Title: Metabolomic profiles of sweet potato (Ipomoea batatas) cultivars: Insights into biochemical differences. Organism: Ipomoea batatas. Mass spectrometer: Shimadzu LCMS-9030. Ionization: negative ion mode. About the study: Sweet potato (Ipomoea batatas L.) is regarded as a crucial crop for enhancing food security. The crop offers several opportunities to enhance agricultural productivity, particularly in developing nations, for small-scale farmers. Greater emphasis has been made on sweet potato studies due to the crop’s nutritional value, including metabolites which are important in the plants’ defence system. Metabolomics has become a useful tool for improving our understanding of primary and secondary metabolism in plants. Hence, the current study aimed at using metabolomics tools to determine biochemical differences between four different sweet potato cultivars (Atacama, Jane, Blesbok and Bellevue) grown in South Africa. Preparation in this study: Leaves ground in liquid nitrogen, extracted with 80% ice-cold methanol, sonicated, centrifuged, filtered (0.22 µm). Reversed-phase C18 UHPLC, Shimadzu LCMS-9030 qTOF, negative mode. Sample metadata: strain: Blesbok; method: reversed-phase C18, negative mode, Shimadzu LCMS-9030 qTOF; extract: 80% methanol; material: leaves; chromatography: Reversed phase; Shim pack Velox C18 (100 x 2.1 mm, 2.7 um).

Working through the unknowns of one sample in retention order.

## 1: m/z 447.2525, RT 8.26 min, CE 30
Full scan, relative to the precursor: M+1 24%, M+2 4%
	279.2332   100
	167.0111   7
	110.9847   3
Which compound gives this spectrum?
Assigned ions: 279.2332 C18H31O2-, 167.0111 C4H8O5P-. [M-H]- of C22H41O7P; a weak lead is CCCCCC=CCC=CCCCCCCCC(=O)OCC(O)COP(=O)(O)OC or something close to it. Class: Glycerophospholipids.
Ranked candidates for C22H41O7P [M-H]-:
  CCCCCC=CCC=CCCCCCCCC(=O)OCC(O)COP(=O)(O)OC, p=0.56
  CCCCCC=CCC=CCCCCCCCC(=O)OC(CO)COP(=O)(O)OC (in silico), p=0.06
  not listed, p=0.38

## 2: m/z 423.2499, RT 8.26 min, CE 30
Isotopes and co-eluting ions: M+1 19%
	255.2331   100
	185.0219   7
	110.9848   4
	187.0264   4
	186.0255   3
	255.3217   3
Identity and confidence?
Peaks explained: 255.2331 C16H31O2-, 185.0219 C4H10O6P-. [M-H]- of C20H41O7P; a weak lead is CCCCCCCCCCCCCCCC(=O)OCC(O)COP(=O)(O)OC or something close to it. Class: Glycerophospholipids.
Ranked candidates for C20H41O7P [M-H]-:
  CCCCCCCCCCCCCCCC(=O)OCC(O)COP(=O)(O)OC, p=0.54
  CCCCCCCCCCCCCCCC(=O)OC(CO)COP(=O)(O)OC (in silico), p=0.04
  (2-methoxy-3-phosphonooxypropyl) hexadecanoate, CCCCCCCCCCCCCCCC(=O)OCC(COP(=O)(O)O)OC, p=0.04
  not listed, p=0.38

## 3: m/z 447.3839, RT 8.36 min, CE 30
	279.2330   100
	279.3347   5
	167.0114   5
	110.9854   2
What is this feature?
Tentative formulas, best first: C29H51O3-, score 0.26. The spectrum may be mixed.

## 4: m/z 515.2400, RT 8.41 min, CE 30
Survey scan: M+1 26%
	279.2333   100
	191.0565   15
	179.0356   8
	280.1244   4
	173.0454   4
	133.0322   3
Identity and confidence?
Ion formula probably C23H41NaO9P-. Another ion of the same compound would help confirm this.

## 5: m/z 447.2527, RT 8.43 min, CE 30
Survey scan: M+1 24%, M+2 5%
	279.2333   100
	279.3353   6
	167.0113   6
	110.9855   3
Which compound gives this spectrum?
Assigned ions: 279.2333 C18H31O2-, 167.0113 C4H8O5P-. [M-H]- of C22H41O7P; a weak lead is CCCCCC=CCC=CCCCCCCCC(=O)OCC(O)COP(=O)(O)OC or something close to it. Class: Glycerophospholipids.
Ranked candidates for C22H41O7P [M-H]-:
  CCCCCC=CCC=CCCCCCCCC(=O)OCC(O)COP(=O)(O)OC, p=0.56
  CCCCCC=CCC=CCCCCCCCC(=O)OC(CO)COP(=O)(O)OC (in silico), p=0.06
  not listed, p=0.38

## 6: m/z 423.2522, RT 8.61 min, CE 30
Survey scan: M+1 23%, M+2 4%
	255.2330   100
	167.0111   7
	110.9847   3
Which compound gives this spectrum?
Main product ions: 255.2330 C16H31O2-, 167.0111 C4H8O5P-. [M-H]- of C20H41O7P; a weak lead is CCCCCCCCCCCCCCCC(=O)OCC(O)COP(=O)(O)OC or something close to it. Class: Glycerophospholipids.
Ranked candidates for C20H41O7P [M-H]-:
  CCCCCCCCCCCCCCCC(=O)OCC(O)COP(=O)(O)OC, p=0.56
  CCCCCCCCCCCCCCCC(=O)OC(CO)COP(=O)(O)OC (in silico), p=0.04
  (2-methoxy-3-phosphonooxypropyl) hexadecanoate, CCCCCCCCCCCCCCCC(=O)OCC(COP(=O)(O)O)OC, p=0.04
  not listed, p=0.36

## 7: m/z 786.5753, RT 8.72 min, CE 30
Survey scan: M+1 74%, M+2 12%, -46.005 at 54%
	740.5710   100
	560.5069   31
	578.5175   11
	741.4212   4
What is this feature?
Ion formula C43H80NO11-; adduct and structure open.

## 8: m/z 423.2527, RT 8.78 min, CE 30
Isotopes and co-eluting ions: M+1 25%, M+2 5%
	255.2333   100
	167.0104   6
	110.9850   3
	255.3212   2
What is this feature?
[M-H]- of C20H41O7P; a weak lead is CCCCCCCCCCCCCCCC(=O)OCC(O)COP(=O)(O)OC or something close to it. Class: Glycerophospholipids.
Ranked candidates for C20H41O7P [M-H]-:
  CCCCCCCCCCCCCCCC(=O)OCC(O)COP(=O)(O)OC, p=0.55
  CCCCCCCCCCCCCCCC(=O)OC(CO)COP(=O)(O)OC (in silico), p=0.04
  (2-methoxy-3-phosphonooxypropyl) hexadecanoate, CCCCCCCCCCCCCCCC(=O)OCC(COP(=O)(O)O)OC, p=0.04
  not listed, p=0.37

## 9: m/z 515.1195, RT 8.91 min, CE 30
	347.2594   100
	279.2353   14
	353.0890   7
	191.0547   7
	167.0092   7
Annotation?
Ion formula C25H23O12-; adduct and structure open. This scan alone may not settle the call. Some main peaks are unassigned, so the spectrum may be mixed. The spectrum may be mixed.

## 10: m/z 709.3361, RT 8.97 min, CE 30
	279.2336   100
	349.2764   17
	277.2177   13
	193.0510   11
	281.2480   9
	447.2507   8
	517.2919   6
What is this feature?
Tentative formulas, best first: C38H49N2O11-, score 0.21. The spectrum may be mixed.

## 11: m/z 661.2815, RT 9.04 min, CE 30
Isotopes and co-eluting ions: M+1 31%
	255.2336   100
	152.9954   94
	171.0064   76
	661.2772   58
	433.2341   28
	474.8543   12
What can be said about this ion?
Tentative formulas, best first: C34H46O11P-, score 0.18.

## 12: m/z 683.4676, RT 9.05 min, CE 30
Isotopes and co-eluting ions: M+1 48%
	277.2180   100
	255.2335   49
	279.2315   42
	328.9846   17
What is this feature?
Fragments: 279.2315 C18H31O2-, 277.2180 C18H29O2-, 255.2335 C16H31O2-. Ion C38H68O8P-, likely [M-H]- of C38H69O8P; structure open. Class: Glycerophospholipids.
Ranked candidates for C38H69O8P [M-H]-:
  CCC=CCC=CCC=CCCCCCCCC(=O)OC(COC(=O)CCCCCCCCCCCCCCC)COP(=O)(O)OC, p=0.28
  CCC=CCC=CCC=CCCCCCCCC(=O)OCC(COP(=O)(O)OC)OC(=O)CCCCCCCCCCCCCCC (in silico), p=0.04
  not listed, p=0.68

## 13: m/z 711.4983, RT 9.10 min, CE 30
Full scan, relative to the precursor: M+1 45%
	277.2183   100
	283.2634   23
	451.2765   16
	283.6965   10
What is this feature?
Ion formula C40H72O8P-; adduct and structure open.

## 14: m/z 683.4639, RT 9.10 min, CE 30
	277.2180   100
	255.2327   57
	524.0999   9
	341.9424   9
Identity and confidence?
Ion C38H68O8P-, likely [M-H]- of C38H69O8P; structure open. This scan alone may not settle the call.
Ranked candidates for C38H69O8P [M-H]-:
  CCC=CCC=CCC=CCCCCCCCC(=O)OC(COC(=O)CCCCCCCCCCCCCCC)COP(=O)(O)OC, p=0.20
  CCC=CCC=CCC=CCCCCCCCC(=O)OCC(COP(=O)(O)OC)OC(=O)CCCCCCCCCCCCCCC (in silico), p=0.03
  not listed, p=0.77

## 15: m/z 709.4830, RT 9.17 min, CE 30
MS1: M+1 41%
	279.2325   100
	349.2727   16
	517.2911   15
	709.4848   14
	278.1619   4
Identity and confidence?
Assigned ions: 517.2911 C26H46O8P-, 279.2325 C18H31O2-. Likely CCCCCC=CCC=CCCCCCCCC(=O)OCC(COP(=O)(O)OC)OC(=O)CCCCCCCC=CCC=CCCCCC or a close isomer (C40H71O8P, [M-H]-). Class: Glycerophospholipids.
Ranked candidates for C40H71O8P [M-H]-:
  CCCCC=CCC=CCCCCCCCC(=O)OCC(COP(=O)(O)OCC)OC(=O)CCCCCCCC=CCC=CCCCCC, p=0.24
  CCCCCC=CCC=CCCCCCCCC(=O)OCC(COP(=O)(O)OC)OC(=O)CCCCCCCC=CCC=CCCCCC, p=0.06
  CCCC=CCC=CCCCCCCCC(=O)OCC(COP(=O)(O)OCCC)OC(=O)CCCCCCCC=CCC=CCCCCC, p=0.04
  not listed, p=0.66

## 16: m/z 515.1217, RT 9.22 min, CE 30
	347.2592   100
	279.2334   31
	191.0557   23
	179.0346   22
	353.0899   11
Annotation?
Fragment formulas: 191.0557 C7H11O6-, 179.0346 C9H7O4-. Ion formula C25H23O12-; adduct and structure open. Some main peaks are unassigned, so the spectrum may be mixed. The spectrum may be mixed.

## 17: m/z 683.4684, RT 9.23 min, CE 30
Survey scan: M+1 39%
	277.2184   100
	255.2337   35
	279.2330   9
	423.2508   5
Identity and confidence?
Peaks explained: 279.2330 C18H31O2-, 255.2337 C16H31O2-. Ion formula C38H68O8P-; adduct and structure open.

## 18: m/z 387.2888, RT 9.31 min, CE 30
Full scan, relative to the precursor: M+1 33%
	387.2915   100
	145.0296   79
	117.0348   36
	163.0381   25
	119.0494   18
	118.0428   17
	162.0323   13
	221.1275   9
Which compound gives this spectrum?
Peaks explained: 145.0296 C9H5O2-, 117.0348 C8H5O-. Likely Hexadecyl 3-(4-hydroxyphenyl)prop-2-enoate, CCCCCCCCCCCCCCCCOC(=O)C=Cc1ccc(O)cc1 or a close isomer (C25H40O3, [M-H]-). Class: Cinnamic acids and derivatives.
Ranked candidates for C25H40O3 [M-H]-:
  Hexadecyl 3-(4-hydroxyphenyl)prop-2-enoate, CCCCCCCCCCCCCCCCOC(=O)C=Cc1ccc(O)cc1, p=0.73
  octyl 3-(4-octoxyphenyl)prop-2-enoate, CCCCCCCCOC(=O)C=Cc1ccc(OCCCCCCCC)cc1, p=0.03
  not listed, p=0.24

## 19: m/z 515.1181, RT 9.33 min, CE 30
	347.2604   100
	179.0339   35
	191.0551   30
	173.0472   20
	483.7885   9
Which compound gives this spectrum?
Assigned ions: 191.0551 C7H11O6-, 179.0339 C9H7O4-. Ion formula C25H23O12-; adduct and structure open. Some main peaks are unassigned, so the spectrum may be mixed.

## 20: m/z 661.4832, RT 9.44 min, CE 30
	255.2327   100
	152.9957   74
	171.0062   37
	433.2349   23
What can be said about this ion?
Peaks explained: 255.2327 C16H31O2-, 152.9957 C3H6O5P-. Ion C36H70O8P-, likely [M-H]- of C36H71O8P; structure open. Class: Glycerophospholipids. The spectrum may be mixed.

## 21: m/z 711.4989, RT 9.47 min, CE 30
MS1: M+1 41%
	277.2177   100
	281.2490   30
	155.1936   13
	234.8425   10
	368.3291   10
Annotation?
Peaks explained: 281.2490 C18H33O2-, 277.2177 C18H29O2-. Tentatively the lipid PA 37:3 (C40H73O8P, [M-H]-).

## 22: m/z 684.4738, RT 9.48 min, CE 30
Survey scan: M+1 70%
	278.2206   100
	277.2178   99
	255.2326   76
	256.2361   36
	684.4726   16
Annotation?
Ion formula C38H68O8P-; adduct and structure open. Class: Glycerophospholipids. What was isolated is the M+1 isotope of that ion.

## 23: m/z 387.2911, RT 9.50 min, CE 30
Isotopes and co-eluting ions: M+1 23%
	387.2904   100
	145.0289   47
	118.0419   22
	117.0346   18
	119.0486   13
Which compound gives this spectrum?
Fragments: 145.0289 C9H5O2-, 117.0346 C8H5O-. Likely Hexadecyl 3-(4-hydroxyphenyl)prop-2-enoate, CCCCCCCCCCCCCCCCOC(=O)C=Cc1ccc(O)cc1 or a close isomer (C25H40O3, [M-H]-). Class: Cinnamic acids and derivatives.
Ranked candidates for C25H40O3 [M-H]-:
  Hexadecyl 3-(4-hydroxyphenyl)prop-2-enoate, CCCCCCCCCCCCCCCCOC(=O)C=Cc1ccc(O)cc1, p=0.73
  octyl 3-(4-octoxyphenyl)prop-2-enoate, CCCCCCCCOC(=O)C=Cc1ccc(OCCCCCCCC)cc1, p=0.03
  not listed, p=0.24

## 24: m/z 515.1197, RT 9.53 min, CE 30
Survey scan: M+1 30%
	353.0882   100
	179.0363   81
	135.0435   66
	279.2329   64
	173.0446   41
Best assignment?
Assigned ions: 353.0882 C16H17O9-, 173.0446 C7H9O5-. [M-H]- of C25H24O12: Isochlorogenic acid A, O=C(C=Cc1ccc(O)c(O)c1)OC1CC(O)(C(=O)O)CC(OC(=O)C=Cc2ccc(O)c(O)c2)C1O, or an isomer much like it.

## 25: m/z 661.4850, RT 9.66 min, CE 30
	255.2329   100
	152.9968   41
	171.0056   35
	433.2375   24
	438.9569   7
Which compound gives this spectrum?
Assigned ions: 433.2375 C21H38O7P-, 255.2329 C16H31O2-, 171.0056 C3H8O6P-. Ion C36H70O8P-, likely [M-H]- of C36H71O8P; structure open. Class: Glycerophospholipids. The spectrum may be mixed.

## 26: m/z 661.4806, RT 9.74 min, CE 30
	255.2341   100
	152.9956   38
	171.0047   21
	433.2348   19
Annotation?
Ion formula probably C36H70O8P-. This scan alone may not settle the call. The spectrum may be mixed.

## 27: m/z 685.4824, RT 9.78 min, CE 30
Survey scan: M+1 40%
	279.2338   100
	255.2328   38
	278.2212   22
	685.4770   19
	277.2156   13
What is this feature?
Assigned ions: 279.2338 C18H31O2-, 255.2328 C16H31O2-. Tentatively the lipid PA 35:2 (C38H71O8P, [M-H]-).

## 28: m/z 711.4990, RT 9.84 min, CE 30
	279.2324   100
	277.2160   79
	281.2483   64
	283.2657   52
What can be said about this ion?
Ion C40H72O8P-, likely [M-H]- of C40H73O8P; structure open. Class: Glycerophospholipids.
Ranked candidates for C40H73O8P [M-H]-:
  CCC=CCC=CCC=CCCCCCCCC(=O)OC(COC(=O)CCCCCCCCCCCCCCCCC)COP(=O)(O)OC, p=0.30
  not listed, p=0.70

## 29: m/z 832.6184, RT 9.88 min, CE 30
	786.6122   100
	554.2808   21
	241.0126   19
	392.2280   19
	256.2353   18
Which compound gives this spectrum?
Precursor loses CH2O2 to 786.6122. Assigned ions: 786.6122 C44H84NO10-, 392.2280 C18H34NO8-. Ion formula probably C45H86NO12-. The spectrum may be mixed.

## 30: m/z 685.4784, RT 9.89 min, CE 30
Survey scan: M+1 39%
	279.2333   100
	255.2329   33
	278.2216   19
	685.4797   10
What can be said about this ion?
Assigned ions: 279.2333 C18H31O2-, 255.2329 C16H31O2-. Tentatively the lipid PA 35:2 (C38H71O8P, [M-H]-).
